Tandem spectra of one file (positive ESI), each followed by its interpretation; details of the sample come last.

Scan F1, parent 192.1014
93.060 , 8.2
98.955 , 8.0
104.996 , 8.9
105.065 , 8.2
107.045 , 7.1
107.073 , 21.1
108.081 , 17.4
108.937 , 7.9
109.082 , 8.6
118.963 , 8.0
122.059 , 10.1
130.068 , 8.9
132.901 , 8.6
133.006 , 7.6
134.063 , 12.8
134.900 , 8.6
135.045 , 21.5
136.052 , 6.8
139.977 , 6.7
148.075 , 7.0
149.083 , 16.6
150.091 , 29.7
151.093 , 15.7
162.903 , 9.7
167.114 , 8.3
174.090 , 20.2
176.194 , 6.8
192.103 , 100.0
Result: Ion formula C11H14NO2+; adduct and structure open. Eluted at 131 s.

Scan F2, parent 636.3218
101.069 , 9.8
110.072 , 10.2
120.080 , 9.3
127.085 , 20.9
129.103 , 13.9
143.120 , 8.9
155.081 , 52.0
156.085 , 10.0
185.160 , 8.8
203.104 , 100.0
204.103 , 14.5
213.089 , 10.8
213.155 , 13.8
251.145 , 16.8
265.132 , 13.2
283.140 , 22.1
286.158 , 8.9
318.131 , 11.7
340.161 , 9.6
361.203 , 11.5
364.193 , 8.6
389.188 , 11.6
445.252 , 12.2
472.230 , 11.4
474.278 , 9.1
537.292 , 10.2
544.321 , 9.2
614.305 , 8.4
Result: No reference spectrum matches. No confident formula. Eluted at 201 s.

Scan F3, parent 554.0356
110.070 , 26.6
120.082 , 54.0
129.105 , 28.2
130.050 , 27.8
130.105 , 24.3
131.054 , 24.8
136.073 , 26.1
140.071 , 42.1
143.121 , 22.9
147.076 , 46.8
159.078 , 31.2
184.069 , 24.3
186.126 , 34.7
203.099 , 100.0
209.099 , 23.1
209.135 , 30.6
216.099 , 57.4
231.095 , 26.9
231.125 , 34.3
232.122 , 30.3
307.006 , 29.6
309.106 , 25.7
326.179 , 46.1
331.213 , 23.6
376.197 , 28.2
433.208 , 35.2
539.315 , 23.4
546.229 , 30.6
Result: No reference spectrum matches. No confident formula. Fragments with one fitting formula: 140.071 C7H10NO2+, 130.050 C5H8NO3+. Eluted at 213 s.

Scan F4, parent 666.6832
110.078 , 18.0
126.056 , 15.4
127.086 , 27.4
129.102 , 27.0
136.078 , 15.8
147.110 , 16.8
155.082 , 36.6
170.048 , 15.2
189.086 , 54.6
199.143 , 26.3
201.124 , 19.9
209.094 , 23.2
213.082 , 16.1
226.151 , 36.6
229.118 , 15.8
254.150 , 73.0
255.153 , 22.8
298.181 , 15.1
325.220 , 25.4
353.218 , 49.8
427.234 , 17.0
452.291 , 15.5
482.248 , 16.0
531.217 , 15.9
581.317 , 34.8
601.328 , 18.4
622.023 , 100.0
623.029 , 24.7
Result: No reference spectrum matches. No confident formula. Fragments with one fitting formula: 155.082 C7H11N2O2+, 126.056 C6H8NO2+. Eluted at 232 s.

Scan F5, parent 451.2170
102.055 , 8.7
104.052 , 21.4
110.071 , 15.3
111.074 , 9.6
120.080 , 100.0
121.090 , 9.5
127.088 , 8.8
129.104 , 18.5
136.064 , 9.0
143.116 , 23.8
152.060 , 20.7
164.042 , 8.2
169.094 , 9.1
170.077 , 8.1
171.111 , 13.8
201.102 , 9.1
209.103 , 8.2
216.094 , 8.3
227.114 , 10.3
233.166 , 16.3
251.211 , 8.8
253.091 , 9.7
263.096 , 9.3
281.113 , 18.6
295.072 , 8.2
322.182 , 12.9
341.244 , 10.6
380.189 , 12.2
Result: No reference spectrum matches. No confident formula. Fragments with one fitting formula: 110.071 C5H8N3+, 102.055 C4H8NO2+. Possible markers: 110.071 (histidine immonium). Eluted at 232 s.

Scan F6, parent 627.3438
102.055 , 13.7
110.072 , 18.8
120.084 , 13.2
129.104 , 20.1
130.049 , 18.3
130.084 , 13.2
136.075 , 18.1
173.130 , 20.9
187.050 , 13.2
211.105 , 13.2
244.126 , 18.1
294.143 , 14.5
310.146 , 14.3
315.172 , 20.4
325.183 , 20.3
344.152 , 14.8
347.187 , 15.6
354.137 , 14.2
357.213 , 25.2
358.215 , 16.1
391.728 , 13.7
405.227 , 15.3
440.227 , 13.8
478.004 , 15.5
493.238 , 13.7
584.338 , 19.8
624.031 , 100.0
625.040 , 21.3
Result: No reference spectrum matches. No confident formula. Losses from the precursor: HNCO to 584.338. Fragments with one fitting formula: 102.055 C4H8NO2+. Eluted at 238 s.

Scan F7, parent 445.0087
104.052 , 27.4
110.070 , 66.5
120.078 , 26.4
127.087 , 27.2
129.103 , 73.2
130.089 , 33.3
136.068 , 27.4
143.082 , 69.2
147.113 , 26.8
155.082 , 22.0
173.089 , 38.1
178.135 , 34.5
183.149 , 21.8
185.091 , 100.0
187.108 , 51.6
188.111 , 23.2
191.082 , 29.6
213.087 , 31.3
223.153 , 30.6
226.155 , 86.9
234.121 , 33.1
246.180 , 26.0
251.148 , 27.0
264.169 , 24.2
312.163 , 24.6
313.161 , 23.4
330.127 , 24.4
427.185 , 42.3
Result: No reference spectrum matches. No confident formula. Fragments with one fitting formula: 147.113 C6H15N2O2+, 143.082 C6H11N2O2+. Eluted at 243 s.

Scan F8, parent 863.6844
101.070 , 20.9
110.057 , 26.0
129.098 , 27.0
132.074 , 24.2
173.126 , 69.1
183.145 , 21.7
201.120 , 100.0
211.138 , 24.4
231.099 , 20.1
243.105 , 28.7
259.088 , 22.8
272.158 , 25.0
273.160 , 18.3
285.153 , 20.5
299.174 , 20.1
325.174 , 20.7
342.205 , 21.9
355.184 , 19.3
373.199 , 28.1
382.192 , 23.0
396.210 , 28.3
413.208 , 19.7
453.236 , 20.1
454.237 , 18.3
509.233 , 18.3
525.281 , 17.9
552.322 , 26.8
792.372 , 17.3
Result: Ion formula probably C54H91N2O6+. Another ion of the same compound would help confirm this. Eluted at 256 s.

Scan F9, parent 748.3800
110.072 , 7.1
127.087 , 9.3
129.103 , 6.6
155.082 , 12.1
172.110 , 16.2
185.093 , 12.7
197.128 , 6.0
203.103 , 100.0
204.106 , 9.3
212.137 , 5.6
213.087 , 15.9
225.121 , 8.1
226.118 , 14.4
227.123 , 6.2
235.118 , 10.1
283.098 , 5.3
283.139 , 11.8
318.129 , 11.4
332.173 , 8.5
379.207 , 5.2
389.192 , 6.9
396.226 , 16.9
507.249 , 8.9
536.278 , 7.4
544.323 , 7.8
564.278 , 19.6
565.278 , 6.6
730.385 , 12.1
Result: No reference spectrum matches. No confident formula. Fragments with one fitting formula: 127.087 C6H11N2O+. Eluted at 257 s.

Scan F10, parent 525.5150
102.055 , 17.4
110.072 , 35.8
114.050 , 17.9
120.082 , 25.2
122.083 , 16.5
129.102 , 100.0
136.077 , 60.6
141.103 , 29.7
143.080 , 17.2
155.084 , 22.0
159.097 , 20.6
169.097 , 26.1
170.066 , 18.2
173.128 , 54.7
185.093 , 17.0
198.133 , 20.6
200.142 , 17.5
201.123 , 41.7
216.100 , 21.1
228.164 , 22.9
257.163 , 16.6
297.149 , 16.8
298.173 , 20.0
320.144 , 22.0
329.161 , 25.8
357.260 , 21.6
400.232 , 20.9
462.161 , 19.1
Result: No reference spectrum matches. No confident formula. Fragments with one fitting formula: 102.055 C4H8NO2+. Eluted at 258 s.

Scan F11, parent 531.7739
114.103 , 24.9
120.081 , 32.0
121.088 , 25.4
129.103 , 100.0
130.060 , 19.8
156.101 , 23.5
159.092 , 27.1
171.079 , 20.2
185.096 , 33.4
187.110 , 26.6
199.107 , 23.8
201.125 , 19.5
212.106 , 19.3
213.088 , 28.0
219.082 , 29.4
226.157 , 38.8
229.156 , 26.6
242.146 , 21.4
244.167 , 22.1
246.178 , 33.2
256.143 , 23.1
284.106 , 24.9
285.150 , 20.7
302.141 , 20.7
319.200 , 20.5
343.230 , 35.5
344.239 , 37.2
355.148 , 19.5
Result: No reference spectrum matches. No confident formula. Fragments with one fitting formula: 159.092 C10H11N2+, 114.103 C5H12N3+. Possible markers: 159.092 (tryptophan immonium). Eluted at 259 s.

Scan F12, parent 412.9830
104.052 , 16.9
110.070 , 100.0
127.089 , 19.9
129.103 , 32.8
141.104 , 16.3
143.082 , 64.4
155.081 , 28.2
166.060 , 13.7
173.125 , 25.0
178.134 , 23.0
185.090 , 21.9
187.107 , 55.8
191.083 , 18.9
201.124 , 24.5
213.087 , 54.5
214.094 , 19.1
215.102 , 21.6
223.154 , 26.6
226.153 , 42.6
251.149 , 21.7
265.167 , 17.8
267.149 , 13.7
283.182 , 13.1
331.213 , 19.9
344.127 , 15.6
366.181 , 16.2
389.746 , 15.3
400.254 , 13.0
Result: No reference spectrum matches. No confident formula. Fragments with one fitting formula: 143.082 C6H11N2O2+. Eluted at 262 s.

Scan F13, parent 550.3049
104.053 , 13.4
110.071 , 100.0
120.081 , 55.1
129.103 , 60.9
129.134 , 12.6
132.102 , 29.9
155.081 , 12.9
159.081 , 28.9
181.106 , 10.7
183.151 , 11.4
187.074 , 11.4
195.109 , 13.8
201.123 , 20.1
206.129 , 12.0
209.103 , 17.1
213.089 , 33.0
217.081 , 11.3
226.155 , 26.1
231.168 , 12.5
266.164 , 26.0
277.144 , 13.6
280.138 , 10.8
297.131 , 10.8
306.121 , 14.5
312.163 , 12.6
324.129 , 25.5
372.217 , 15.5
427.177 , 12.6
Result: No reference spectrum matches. No confident formula. Fragments with one fitting formula: 110.071 C5H8N3+. Possible markers: 110.071 (histidine immonium). Eluted at 262 s.

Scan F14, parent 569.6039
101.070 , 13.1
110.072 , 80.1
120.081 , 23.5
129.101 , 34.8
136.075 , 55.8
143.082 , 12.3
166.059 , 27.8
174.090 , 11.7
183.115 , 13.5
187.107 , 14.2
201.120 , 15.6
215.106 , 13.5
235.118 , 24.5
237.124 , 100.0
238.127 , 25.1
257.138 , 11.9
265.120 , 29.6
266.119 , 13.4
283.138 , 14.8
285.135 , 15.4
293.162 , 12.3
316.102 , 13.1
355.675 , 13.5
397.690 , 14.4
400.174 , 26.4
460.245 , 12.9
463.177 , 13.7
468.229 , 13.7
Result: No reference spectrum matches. No confident formula. Fragments with one fitting formula: 101.070 C4H9N2O+. Eluted at 270 s.

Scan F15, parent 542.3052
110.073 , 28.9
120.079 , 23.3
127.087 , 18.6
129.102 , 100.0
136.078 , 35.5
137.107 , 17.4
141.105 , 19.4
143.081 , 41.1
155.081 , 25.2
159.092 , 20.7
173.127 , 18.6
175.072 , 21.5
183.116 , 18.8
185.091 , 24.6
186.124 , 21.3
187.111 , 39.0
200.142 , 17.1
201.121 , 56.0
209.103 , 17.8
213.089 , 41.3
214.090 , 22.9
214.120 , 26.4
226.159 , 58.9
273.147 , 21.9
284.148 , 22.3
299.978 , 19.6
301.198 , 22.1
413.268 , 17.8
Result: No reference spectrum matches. No confident formula. Fragments with one fitting formula: 159.092 C10H11N2+, 137.107 C8H13N2+, 127.087 C6H11N2O+. Possible markers: 159.092 (tryptophan immonium). Eluted at 274 s.

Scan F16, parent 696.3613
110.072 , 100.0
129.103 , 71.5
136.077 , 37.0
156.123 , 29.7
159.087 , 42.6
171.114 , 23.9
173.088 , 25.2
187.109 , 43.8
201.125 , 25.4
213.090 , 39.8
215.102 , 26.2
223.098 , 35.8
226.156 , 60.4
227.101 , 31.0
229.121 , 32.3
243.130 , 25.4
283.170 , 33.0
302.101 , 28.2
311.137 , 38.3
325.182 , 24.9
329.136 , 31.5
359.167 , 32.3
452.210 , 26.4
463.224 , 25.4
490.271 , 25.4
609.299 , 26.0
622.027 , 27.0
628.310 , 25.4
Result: Ion formula probably C35H48N7O8+. What was isolated is the M+2 isotope of that ion. (p = 0.67). Eluted at 275 s.

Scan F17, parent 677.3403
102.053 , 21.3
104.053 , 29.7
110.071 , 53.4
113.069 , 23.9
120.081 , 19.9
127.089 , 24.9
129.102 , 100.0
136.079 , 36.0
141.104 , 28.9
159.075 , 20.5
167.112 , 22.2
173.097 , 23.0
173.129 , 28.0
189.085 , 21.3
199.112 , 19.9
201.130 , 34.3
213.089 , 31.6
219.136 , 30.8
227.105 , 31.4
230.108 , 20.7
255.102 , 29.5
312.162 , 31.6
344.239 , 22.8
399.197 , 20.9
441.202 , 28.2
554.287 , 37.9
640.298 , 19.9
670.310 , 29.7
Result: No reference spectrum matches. No confident formula. Fragments with one fitting formula: 110.071 C5H8N3+. Possible markers: 110.071 (histidine immonium). Eluted at 276 s.

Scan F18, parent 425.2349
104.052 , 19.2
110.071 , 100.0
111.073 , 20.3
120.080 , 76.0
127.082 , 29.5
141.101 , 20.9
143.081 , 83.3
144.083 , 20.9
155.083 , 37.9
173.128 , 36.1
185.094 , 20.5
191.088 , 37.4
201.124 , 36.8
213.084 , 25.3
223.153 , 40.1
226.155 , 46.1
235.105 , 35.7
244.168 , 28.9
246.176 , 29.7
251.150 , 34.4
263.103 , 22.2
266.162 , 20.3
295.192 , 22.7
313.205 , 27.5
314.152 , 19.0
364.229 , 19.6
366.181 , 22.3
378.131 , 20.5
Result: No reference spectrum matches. No confident formula. Fragments with one fitting formula: 143.081 C6H11N2O2+, 110.071 C5H8N3+. Possible markers: 110.071 (histidine immonium). Eluted at 279 s.

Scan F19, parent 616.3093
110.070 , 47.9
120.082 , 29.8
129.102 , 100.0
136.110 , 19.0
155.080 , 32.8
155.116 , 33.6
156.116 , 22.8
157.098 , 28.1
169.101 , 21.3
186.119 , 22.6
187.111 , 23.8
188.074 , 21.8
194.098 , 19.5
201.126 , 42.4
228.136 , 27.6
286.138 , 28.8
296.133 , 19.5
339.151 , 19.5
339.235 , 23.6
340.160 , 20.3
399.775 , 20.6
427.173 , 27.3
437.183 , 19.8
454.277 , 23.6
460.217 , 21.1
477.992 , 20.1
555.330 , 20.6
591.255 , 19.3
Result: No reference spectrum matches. No confident formula. Fragments with one fitting formula: 169.101 C13H13+. Eluted at 282 s.

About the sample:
Source: Homo sapiens
Mass spectrometer: maXis
Sample: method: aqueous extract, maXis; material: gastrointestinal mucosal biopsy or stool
Title: Human dataset
